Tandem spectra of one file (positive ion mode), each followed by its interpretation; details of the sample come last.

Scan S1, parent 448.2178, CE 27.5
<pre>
[55.055,3]
[57.034,9] <C3H5O+>
[69.034,3]
[71.050,64] <C4H7O+>
[75.045,5] <C3H7O2+>
[83.050,7] <C5H7O+>
[85.029,100] <C4H5O2+>
[97.029,5] <C5H5O2+>
[99.044,3]
[105.070,3]
[111.045,5] <C6H7O2+>
[127.039,9] <C6H7O3+>
[129.055,36] <C6H9O3+>
[145.049,8] <C6H9O4+>
[147.045,2]
[147.065,21] <C6H11O4+>
[153.018,4] <C7H5O4+>
[164.092,6] <C6H14NO4+>
[287.056,23]
</pre>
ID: Tentatively CC1OC(OC2C(O)C(CO)OC(OCCc3ccccc3)C2O)C(O)C(O)C1O or a related isomer (C20H30O10, [M+NH4]+). Likely class: Organooxygen compounds.
Structure candidates for C20H30O10 [M+NH4]+, most likely first: 2-Phenylethyl D-rutinoside, CC1OC(OCC2OC(OCCc3ccccc3)C(O)C(O)C2O)C(O)C(O)C1O, p=0.30; CC1OC(OC2C(O)C(CO)OC(OCCc3ccccc3)C2O)C(O)C(O)C1O, p=0.05; CC1OC(OC2C(OCCc3ccccc3)OC(CO)C(O)C2O)C(O)C(O)C1O, p=0.04; not listed, p=0.61

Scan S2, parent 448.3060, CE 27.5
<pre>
[57.071,10] <C4H9+>
[70.066,18] <C4H8N+>
[71.086,4]
[88.076,23] <C4H10NO+>
[91.055,4] <C7H7+>
[102.092,17] <C5H12NO+>
[104.026,2]
[105.071,4] <C8H9+>
[119.049,2]
[132.021,8]
[136.016,8]
[147.044,29] <C9H7O2+>
[148.053,3]
[153.018,2]
[175.039,50] <C10H7O3+>
[176.046,3]
[180.042,10] <C9H8O4+•>
[191.070,4]
[219.065,94] <C12H11O4+>
[256.264,54] <C16H34NO+ (C10H8O4 lost)>
[287.055,36]
[448.306,100] <C26H42NO5+ precursor>
</pre>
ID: Tentative composition C26H42NO5+.

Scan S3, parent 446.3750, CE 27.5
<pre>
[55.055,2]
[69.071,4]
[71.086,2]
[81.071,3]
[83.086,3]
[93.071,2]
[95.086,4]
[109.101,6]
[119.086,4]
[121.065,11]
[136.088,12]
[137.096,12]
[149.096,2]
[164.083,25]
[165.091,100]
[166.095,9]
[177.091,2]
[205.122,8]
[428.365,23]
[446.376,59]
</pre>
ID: Formula candidates: C27H48N3O2+ (score 0.83, explains 80%). Top candidate: [M+H]+ of C27H47N3O2. Under C27H48N3O2+: assigned ions: 428.365 C27H46N3O+, 205.122 C13H17O2+, 165.091 C10H13O2+, 137.096 C9H13O+, 121.065 C8H9O+, 109.101 C8H13+. Neutral losses: H2O to 428.365.

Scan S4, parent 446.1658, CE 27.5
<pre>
[69.034,4] <C4H5O+>
[70.066,64] <C4H8N+>
[71.050,35] <C4H7O+>
[81.034,6] <C5H5O+>
[86.097,20] <C5H12N+>
[88.076,30] <C4H10NO+>
[97.029,3]
[109.029,12] <C6H5O2+>
[116.071,5] <C5H10NO2+>
[127.039,25] <C6H7O3+>
[130.086,100] <C6H12NO2+>
[134.082,4]
[138.055,3]
[153.018,2]
[158.081,4]
[164.107,3]
[176.092,19] <C7H14NO4+>
[218.102,4] <C9H16NO5+>
[277.034,5]
[284.114,6] <C13H18NO6+ (C6H10O5 lost)>
[302.124,11] <C13H20NO7+ (C6H8O4 lost)>
[303.013,4]
</pre>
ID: Tentative composition C19H28NO11+.

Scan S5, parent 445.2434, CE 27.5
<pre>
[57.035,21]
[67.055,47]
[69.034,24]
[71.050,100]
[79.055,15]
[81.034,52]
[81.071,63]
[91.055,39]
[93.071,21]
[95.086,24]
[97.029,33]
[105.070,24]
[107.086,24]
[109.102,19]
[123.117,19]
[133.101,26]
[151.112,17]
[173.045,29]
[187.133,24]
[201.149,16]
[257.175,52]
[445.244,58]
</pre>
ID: Small ions: 173.045 C7H9O5+, 151.112 C10H15O+, 133.101 C10H13+, 123.117 C9H15+, 109.102 C8H13+, 107.086 C8H11+, 105.070 C8H9+, 97.029 C5H5O2+, 95.086 C7H11+, 91.055 C7H7+. Possible markers: 91.055 (benzyl or tropylium).

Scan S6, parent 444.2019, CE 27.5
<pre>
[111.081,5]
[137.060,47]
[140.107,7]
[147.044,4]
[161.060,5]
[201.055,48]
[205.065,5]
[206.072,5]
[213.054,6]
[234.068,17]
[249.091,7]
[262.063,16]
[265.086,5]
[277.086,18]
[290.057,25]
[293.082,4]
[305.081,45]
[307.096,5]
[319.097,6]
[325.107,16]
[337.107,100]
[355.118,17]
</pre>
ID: Small ions: 140.107 C8H14NO+, 137.060 C8H9O2+, 111.081 C7H11O+.

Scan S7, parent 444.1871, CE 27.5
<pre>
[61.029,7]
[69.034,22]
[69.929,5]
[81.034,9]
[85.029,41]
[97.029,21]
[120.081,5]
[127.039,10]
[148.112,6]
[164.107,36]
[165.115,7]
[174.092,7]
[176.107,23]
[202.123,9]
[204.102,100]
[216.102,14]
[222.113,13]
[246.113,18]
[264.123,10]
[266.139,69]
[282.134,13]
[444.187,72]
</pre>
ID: Neutral losses: C6H10O5 to 282.134. Small ions: 164.107 C10H14NO+, 148.112 C10H14N+, 127.039 C6H7O3+, 120.081 C8H10N+, 97.029 C5H5O2+.

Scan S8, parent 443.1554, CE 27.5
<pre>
[69.034,3]
[81.034,2]
[81.071,7] <C6H9+>
[85.065,5] <C5H9O+>
[97.029,12] <C5H5O2+>
[109.029,5] <C6H5O2+>
[109.065,8] <C7H9O+>
[127.039,100] <C6H7O3+>
[127.076,15] <C7H11O2+>
[137.060,2]
[145.050,9] <C6H9O4+>
[155.070,10] <C8H11O3+>
[173.081,6] <C8H13O4+>
[299.113,2]
</pre>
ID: Tentative composition C20H27O11+.

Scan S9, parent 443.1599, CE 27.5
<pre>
[54.035,3]
[55.042,3]
[69.034,2]
[81.045,20] <C4H5N2+>
[82.053,8]
[85.029,3]
[122.072,100] <C6H8N3+>
[123.079,92] <C6H9N3+•>
[127.039,3]
[160.043,3]
[165.078,3]
[281.107,64] <C12H17N4O2S+ (C6H10O5 lost)>
[443.160,74] <C18H27N4O7S+ precursor>
</pre>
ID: Tentative composition C18H27N4O7S+.
Structure candidates for C18H26N4O7S [M+H]+, most likely first: Cc1ncc(Cn2c(C)c(CCOC3OC(CO)C(O)C(O)C3O)sc2=O)c(N)n1 (in silico), p=0.17; not listed, p=0.83

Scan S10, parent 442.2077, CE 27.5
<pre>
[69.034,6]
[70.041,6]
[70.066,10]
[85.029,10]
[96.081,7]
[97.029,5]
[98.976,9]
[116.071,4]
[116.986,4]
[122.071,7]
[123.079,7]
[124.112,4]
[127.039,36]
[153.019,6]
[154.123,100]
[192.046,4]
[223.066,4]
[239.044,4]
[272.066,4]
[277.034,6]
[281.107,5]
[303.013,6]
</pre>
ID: Small ions: 154.123 C9H16NO+, 127.039 C6H7O3+, 122.071 C6H8N3+, 97.029 C5H5O2+.

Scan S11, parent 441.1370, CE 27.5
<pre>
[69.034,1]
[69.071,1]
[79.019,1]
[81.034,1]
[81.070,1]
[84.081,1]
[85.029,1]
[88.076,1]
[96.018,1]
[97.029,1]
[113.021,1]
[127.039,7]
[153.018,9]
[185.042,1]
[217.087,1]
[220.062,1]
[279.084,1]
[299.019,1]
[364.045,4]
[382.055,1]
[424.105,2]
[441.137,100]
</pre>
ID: Small ions: 153.018 C7H5O4+, 127.039 C6H7O3+, 97.029 C5H5O2+, 88.076 C4H10NO+, 84.081 C5H10N+, 81.070 C6H9+.

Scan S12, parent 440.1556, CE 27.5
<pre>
[69.034,5] <C4H5O+>
[79.019,2]
[81.034,6] <C5H5O+>
[85.029,5] <C4H5O2+>
[91.055,10] <C7H7+>
[97.029,4]
[100.112,2]
[109.029,6] <C6H5O2+>
[124.112,5]
[125.024,4]
[127.039,9] <C6H7O3+>
[143.034,4] <C6H7O4+>
[153.018,100] <C7H5O4+>
[171.029,9] <C7H7O5+>
[297.062,8] <C13H13O8+ (C7H13NO2 lost)>
[315.071,14] <C13H15O9+ (C7H11NO lost)>
</pre>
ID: Tentatively O=C(OCC1OC(OCc2ccccc2)C(O)C(O)C1O)c1cc(O)c(O)c(O)c1 or a related isomer (C20H22O10, [M+NH4]+).
Structure candidates for C20H22O10 [M+NH4]+, most likely first: O=C(OCC1OC(OCc2ccccc2)C(O)C(O)C1O)c1cc(O)c(O)c(O)c1, p=0.67; not listed, p=0.33

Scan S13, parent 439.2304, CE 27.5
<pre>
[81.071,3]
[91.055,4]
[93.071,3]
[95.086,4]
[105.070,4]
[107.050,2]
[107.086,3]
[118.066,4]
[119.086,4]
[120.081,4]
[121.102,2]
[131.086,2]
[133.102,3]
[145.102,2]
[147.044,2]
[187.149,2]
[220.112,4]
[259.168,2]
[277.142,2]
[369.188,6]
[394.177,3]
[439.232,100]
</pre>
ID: Neutral losses: C6H12O6 to 259.168. Small ions: 145.102 C11H13+, 133.102 C10H13+, 131.086 C10H11+, 121.102 C9H13+, 120.081 C8H10N+, 119.086 C9H11+, 118.066 C8H8N+, 107.086 C8H11+, 105.070 C8H9+, 95.086 C7H11+, 91.055 C7H7+. Possible markers: 120.081 (phenylalanine immonium), 91.055 (benzyl or tropylium).

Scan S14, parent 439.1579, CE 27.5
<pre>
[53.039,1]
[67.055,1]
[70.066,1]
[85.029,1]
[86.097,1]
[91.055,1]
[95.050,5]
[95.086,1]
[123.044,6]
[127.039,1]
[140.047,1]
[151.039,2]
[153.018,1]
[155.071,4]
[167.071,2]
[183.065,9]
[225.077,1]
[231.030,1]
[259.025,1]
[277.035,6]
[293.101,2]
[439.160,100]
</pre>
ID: Neutral losses: C6H10O4 to 293.101. Small ions: 167.071 C9H11O3+, 155.071 C8H11O3+, 127.039 C6H7O3+, 123.044 C7H7O2+, 91.055 C7H7+, 86.097 C5H12N+, 85.029 C4H5O2+. Possible markers: 91.055 (benzyl or tropylium).

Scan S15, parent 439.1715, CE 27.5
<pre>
[69.034,2]
[85.029,7] <C4H5O2+>
[94.066,4]
[98.976,6]
[138.055,10] <C7H8NO2+>
[151.063,5]
[156.081,4]
[158.096,4]
[164.071,14] <C9H10NO2+>
[178.050,9] <C9H8NO3+>
[187.123,5] <C12H15N2+>
[189.139,4] <C12H17N2+>
[202.086,5] <C12H12NO2+>
[213.102,3]
[215.118,11] <C13H15N2O+>
[218.081,4] <C12H12NO3+>
[231.113,9] <C13H15N2O2+>
[233.128,4] <C13H17N2O2+>
[259.108,34] <C14H15N2O3+ (C6H12O6 lost)>
[277.035,3]
[277.118,100] <C14H17N2O4+ (C6H10O5 lost)>
[439.172,35] <C20H27N2O9+ precursor>
</pre>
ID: Likely formula C20H26N2O9 ([M+H]+, ion C20H27N2O9+).

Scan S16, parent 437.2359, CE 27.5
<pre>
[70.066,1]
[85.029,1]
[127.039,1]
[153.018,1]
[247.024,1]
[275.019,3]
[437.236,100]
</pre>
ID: Small ions: 153.018 C7H5O4+, 127.039 C6H7O3+.

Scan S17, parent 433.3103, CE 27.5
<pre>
[55.055,32] <C4H7+>
[59.050,54] <C3H7O+>
[67.055,17] <C5H7+>
[85.065,100] <C5H9O+>
[91.055,45] <C7H7+>
[93.071,34] <C7H9+>
[95.086,24] <C7H11+>
[105.070,38] <C8H9+>
[107.086,26] <C8H11+>
[119.086,62] <C9H11+>
[121.101,21] <C9H13+>
[125.096,24] <C8H13O+>
[131.086,22] <C10H11+>
[133.101,21] <C10H13+>
[137.096,24] <C9H13O+>
[143.086,18] <C11H11+>
[145.101,31] <C11H13+>
[151.112,31] <C10H15O+>
[157.102,22] <C12H13+>
[159.117,16] <C12H15+>
[171.117,17] <C13H15+>
[271.061,19]
</pre>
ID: Tentative composition C30H41O2+.
Structure candidates for C30H42O3 [M+H-H2O]+, most likely first: CC(C=CC=C(C)C=CC1=C(C)CC(O)CC1(C)C)=CC=CC=C(C)C=CC(=O)C(C)(C)O, p=0.06; CC(C=CC=C(C)C=CC12OC1(C)CC(O)CC2(C)C)=CC=CC=C(C)C=CC=C(C)CO (in silico), p=0.05; not listed, p=0.89

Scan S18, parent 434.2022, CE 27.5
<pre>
[55.055,2]
[57.034,10] <C3H5O+>
[69.034,2]
[71.050,74] <C4H7O+>
[73.029,2]
[75.045,5] <C3H7O2+>
[81.034,2]
[83.050,8] <C5H7O+>
[85.029,100] <C4H5O2+>
[91.055,22] <C7H7+>
[97.029,8] <C5H5O2+>
[111.044,4] <C6H7O2+>
[127.039,7] <C6H7O3+>
[129.055,45] <C6H9O3+>
[145.049,2]
[147.065,22] <C6H11O4+>
[153.018,9] <C7H5O4+>
[164.092,8] <C6H14NO4+>
[175.076,2]
</pre>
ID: Tentatively CC1OC(OC2C(OCc3ccccc3)OC(CO)C(O)C2O)C(O)C(O)C1O or a related isomer (C19H28O10, [M+NH4]+).
Structure candidates for C19H28O10 [M+NH4]+, most likely first: hydrangeifolin I, CC1OC(OCC2OC(OCc3ccccc3)C(O)C(O)C2O)C(O)C(O)C1O, p=0.15; CC1OC(OC2C(OCc3ccccc3)OC(CO)C(O)C2O)C(O)C(O)C1O, p=0.12; not listed, p=0.73

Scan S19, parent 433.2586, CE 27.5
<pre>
[55.055,23] <C4H7+>
[67.055,28] <C5H7+>
[79.055,35] <C6H7+>
[81.071,25] <C6H9+>
[91.055,28] <C7H7+>
[93.071,25] <C7H9+>
[95.050,22] <C6H7O+>
[95.086,14] <C7H11+>
[105.070,24] <C8H9+>
[107.086,17] <C8H11+>
[117.070,15] <C9H9+>
[121.102,14] <C9H13+>
[125.096,14] <C8H13O+>
[129.070,15] <C10H9+>
[131.086,20] <C10H11+>
[145.065,17] <C10H9O+>
[149.096,16] <C10H13O+>
[271.060,100]
[323.200,17] <C22H27O2+ (C3H10O4 lost)>
[341.211,68] <C22H29O3+ (C3H8O3 lost)>
[415.248,24] <C25H35O5+ (H2O lost)>
[433.259,45] <C25H37O6+ precursor>
</pre>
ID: Composition C25H37O6+; not identified further.

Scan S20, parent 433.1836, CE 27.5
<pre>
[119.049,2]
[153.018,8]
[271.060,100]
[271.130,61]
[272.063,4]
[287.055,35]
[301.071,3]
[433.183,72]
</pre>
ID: Neutral losses: C6H10O5 to 271.130. Small ions: 153.018 C7H5O4+.

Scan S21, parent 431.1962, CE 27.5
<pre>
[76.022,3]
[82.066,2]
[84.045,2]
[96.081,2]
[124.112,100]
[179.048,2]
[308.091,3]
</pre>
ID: Formula candidates: C18H31N4O6S+ (score 0.29, explains 73%). Small ions: 124.112 C8H14N+.

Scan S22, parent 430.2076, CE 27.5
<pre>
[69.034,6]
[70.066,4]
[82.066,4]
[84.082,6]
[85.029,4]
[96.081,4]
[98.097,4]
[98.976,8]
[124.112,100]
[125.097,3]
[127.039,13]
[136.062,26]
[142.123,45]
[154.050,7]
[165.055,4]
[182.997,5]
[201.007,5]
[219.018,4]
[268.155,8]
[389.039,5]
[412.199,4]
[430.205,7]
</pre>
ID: Small ions: 154.050 C7H8NO3+, 142.123 C8H16NO+, 136.062 C5H6N5+, 127.039 C6H7O3+, 124.112 C8H14N+. Possible markers: 136.062 (protonated adenine).

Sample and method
Source given for the study: Punica granatum
MS platform: Q Exactive
Dataset: Reference metabolome of Punica granatum, several tissues, redundant spectra removed
